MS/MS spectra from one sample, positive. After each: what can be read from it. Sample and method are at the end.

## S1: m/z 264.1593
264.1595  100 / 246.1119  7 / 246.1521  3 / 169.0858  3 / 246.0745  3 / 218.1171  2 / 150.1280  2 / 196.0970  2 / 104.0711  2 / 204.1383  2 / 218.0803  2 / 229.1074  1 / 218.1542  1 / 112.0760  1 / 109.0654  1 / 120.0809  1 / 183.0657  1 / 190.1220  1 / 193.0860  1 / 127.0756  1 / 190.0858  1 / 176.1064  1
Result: Ion C15H22NO3+, likely [M+H]+ of C15H21NO3; structure open. Retention time: 2.3 min.

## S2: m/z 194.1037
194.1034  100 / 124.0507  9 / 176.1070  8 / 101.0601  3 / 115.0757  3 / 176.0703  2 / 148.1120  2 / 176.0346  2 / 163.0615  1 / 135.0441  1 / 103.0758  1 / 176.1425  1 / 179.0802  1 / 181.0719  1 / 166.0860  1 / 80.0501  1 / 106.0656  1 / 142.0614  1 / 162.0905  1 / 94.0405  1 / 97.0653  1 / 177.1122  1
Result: Ion formula probably C8H12N5O+. Retention time: 2.4 min.

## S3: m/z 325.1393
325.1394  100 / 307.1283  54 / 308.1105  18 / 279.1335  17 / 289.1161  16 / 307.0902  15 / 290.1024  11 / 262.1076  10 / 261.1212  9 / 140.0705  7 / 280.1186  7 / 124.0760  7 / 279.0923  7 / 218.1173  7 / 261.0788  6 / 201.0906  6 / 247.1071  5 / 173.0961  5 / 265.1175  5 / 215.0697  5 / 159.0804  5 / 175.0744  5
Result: Ion formula probably C15H21N2O6+. The call may need more than this one scan. Retention time: 2.5 min.

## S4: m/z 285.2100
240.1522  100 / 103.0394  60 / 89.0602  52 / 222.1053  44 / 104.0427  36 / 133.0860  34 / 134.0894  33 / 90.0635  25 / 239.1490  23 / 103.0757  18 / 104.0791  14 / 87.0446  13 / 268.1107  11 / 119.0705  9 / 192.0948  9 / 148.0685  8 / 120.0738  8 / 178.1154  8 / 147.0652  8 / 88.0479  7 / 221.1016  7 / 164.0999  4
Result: Ion formula C12H30NO6+; adduct and structure open. The selected precursor is its M+1 isotope peak. Retention time: 2.5 min.

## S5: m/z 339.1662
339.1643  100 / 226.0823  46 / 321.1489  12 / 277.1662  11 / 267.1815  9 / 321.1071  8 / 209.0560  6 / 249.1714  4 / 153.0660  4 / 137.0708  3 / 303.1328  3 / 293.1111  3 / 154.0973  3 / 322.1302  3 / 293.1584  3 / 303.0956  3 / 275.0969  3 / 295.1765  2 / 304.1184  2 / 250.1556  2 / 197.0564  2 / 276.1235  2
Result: By mass alone: 153.0660 C7H9N2O2+. Tentative formulas, best first: C15H23N4O5+ (score 0.30, explains 49%). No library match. Retention time: 2.6 min.

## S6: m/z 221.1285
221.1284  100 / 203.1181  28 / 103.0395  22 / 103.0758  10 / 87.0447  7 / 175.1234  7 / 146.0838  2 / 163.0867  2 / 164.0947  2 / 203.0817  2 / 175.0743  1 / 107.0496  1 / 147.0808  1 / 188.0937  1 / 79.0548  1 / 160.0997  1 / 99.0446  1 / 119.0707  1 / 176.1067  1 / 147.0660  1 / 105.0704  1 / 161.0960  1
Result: Ion formula probably C12H17N2O2+. The call may need more than this one scan. (p = 0.84). Retention time: 2.6 min.
Annotated peaks: 87.0447 = C4H7O2+ | 103.0758 = C5H11O2+ | 107.0496 = C7H7O+ | 147.0808 = C10H11O+ loss of C2H6N2O | 163.0867 = C9H11N2O+ loss of C3H6O | 175.1234 = C11H15N2+ loss of CH2O2 | 203.1181 = C12H15N2O+ loss of H2O | 221.1284 = C12H17N2O2+ precursor

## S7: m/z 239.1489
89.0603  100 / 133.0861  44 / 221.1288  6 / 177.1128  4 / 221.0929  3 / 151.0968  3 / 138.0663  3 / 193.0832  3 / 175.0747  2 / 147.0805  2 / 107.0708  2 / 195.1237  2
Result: Likely pentaethylene glycol, OCCOCCOCCOCCOCCO (C10H22O6, [M+H]+). Likely class: Organooxygen compounds. (p = 0.82). Retention time: 2.6 min.
Annotated peaks: 89.0603 = C4H9O2+ | 133.0861 = C6H13O3+ | 177.1128 = C8H17O4+ loss of C2H6O2
Chance of each structure for C10H22O6 [M+H]+: pentaethylene glycol, OCCOCCOCCOCCOCCO (0.82) | none of these (0.18)

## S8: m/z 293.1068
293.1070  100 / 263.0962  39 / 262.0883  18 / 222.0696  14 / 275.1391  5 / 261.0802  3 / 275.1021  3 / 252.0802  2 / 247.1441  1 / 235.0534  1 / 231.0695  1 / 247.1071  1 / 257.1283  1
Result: Mass differences fit CH2O to 263.0962. Tentative formulas, best first: C13H17N4O2S+ (score 0.32, explains 52%). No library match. Retention time: 2.6 min.

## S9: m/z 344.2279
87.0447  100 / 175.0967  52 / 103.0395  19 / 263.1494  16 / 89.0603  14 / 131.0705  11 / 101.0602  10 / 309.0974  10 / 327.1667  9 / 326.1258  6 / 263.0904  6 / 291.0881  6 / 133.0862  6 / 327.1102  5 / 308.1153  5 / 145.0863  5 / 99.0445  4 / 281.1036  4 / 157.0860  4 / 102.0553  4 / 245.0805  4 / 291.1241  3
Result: Tentatively heptaethylene glycol, OCCOCCOCCOCCOCCOCCOCCO (C14H30O8, [M+NH4]+). (p = 0.66). Retention time: 2.6 min.
Annotated peaks: 87.0447 = C4H7O2+ | 89.0603 = C4H9O2+ | 99.0445 = C5H7O2+ | 101.0602 = C5H9O2+ | 103.0395 = C4H7O3+ | 131.0705 = C6H11O3+ | 133.0862 = C6H13O3+ | 145.0863 = C7H13O3+ | 157.0860 = C8H13O3+ | 175.0967 = C8H15O4+ | 263.1494 = C12H23O6+ loss of C2H11NO2
Chance of each structure for C14H30O8 [M+NH4]+: heptaethylene glycol, OCCOCCOCCOCCOCCOCCOCCO (0.66) | none of these (0.34)

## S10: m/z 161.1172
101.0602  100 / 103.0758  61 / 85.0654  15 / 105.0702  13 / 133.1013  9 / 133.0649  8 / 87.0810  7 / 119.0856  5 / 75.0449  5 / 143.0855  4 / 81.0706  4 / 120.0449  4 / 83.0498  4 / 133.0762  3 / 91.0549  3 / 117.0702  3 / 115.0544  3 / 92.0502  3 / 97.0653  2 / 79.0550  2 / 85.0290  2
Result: Ion C8H17O3+, likely [M+H]+ of C8H16O3; structure open. (p = 0.87). Retention time: 2.6 min.
Annotated peaks: 75.0449 = C3H7O2+ loss of C5H10O | 85.0654 = C5H9O+ loss of C3H8O2 | 87.0810 = C5H11O+ loss of C3H6O2 | 101.0602 = C5H9O2+ loss of C3H8O | 103.0758 = C5H11O2+ loss of C3H6O

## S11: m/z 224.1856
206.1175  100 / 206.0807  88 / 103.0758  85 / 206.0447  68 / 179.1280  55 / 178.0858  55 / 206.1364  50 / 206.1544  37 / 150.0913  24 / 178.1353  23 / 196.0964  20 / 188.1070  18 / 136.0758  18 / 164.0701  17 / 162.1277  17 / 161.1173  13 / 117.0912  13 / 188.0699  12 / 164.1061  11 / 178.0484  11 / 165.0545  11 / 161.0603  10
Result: Ion formula probably C10H26NO4+. The call may need more than this one scan. Retention time: 2.7 min.

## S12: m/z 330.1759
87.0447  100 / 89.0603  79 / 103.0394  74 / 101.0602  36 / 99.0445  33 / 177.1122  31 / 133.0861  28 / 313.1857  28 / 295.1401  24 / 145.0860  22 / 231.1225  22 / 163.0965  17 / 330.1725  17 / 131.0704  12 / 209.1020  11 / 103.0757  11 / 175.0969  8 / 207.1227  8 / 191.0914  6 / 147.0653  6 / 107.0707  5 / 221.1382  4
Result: Ion C12H28NO9+, likely [M+NH4]+ of C12H24O9; structure open. (p = 0.88). Retention time: 2.7 min.
Annotated peaks: 87.0447 = C4H7O2+ | 89.0603 = C4H9O2+ | 99.0445 = C5H7O2+ | 101.0602 = C5H9O2+ | 103.0394 = C4H7O3+ | 103.0757 = C5H11O2+ | 107.0707 = C4H11O3+ | 131.0704 = C6H11O3+ | 133.0861 = C6H13O3+ | 145.0860 = C7H13O3+ | 147.0653 = C6H11O4+ | 163.0965 = C7H15O4+ | 175.0969 = C8H15O4+ | 177.1122 = C8H17O4+ | 207.1227 = C9H19O5+ | 209.1020 = C8H17O6+ | 221.1382 = C10H21O5+ | 231.1225 = C11H19O5+ loss of CH9NO4 | 295.1401 = C12H23O8+ loss of H2O + NH3

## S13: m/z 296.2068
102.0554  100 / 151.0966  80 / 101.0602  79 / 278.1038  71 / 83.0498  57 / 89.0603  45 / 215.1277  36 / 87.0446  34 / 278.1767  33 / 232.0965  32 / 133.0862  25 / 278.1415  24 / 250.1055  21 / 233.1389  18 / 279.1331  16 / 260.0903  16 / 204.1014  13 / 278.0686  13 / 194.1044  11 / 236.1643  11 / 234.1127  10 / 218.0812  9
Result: Tentative formulas, best first: C13H30NO6+ (score 0.57, explains 50%). If C13H30NO6+: peaks explained: 233.1389 C11H21O5+, 215.1277 C11H19O4+, 151.0966 C6H15O4+, 133.0862 C6H13O3+, 101.0602 C5H9O2+, 89.0603 C4H9O2+, 87.0446 C4H7O2+, 83.0498 C5H7O+. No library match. Retention time: 2.7 min.

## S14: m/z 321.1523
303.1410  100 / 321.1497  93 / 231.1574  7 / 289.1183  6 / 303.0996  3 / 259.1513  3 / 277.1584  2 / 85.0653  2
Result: Ion formula C17H22NO5+; adduct and structure open. The selected precursor is its M+1 isotope peak. Retention time: 2.7 min.

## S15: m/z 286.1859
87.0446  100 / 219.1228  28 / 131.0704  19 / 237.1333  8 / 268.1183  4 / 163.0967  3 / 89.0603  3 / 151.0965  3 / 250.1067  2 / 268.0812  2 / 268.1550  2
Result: Ion C11H28NO7+, likely [M+NH4]+ of C11H24O7; structure open. (p = 0.84). Retention time: 2.7 min.
Annotated peaks: 87.0446 = C4H7O2+ | 131.0704 = C6H11O3+ | 219.1228 = C10H19O5+ loss of CH9NO2 | 237.1333 = C10H21O6+ loss of CH7NO
Chance of each structure for C11H24O7 [M+NH4]+: COC(O)COCCOCCOCCOCCO (0.23) | none of these (0.77)

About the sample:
Source given for the study: Bacillariophyta
MS platform: Q Exactive
Preparation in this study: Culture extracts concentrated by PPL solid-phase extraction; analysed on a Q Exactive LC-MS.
Extract: PPL solid-phase extraction
Title: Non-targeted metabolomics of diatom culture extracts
Keywords: Diatom, Exometabolome, Environmental Metabolomics
